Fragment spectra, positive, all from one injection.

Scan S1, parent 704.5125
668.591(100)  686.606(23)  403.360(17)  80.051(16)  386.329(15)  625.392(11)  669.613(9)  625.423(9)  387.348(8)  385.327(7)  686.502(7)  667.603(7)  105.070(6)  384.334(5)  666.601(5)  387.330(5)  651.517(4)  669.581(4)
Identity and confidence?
Low-mass fragments fit 105.070 C8H9+, 80.051 C5H6N+. Formula: undetermined. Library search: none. Eluted at 584 s.

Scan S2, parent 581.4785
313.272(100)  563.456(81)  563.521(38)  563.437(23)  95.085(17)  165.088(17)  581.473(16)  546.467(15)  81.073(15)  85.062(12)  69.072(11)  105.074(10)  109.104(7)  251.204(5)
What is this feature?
Ion formula probably C35H65O6+. Another ion of the same compound would help confirm this. Eluted at 602 s.

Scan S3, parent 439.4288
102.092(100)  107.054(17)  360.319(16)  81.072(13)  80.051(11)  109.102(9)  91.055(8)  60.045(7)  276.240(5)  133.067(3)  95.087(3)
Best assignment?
Low-mass fragments fit 109.102 C8H13+, 80.051 C5H6N+, 60.045 C2H6NO+. Tentative formulas, best first: C27H55N2O2+ (score 0.18, explains 56%). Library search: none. Eluted at 589 s.

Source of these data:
Source given for the study: unidentified soil organisms
Acquired on: TripleTOF 5600
Sample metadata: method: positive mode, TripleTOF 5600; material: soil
Study: Nitrogen deposition soil samples
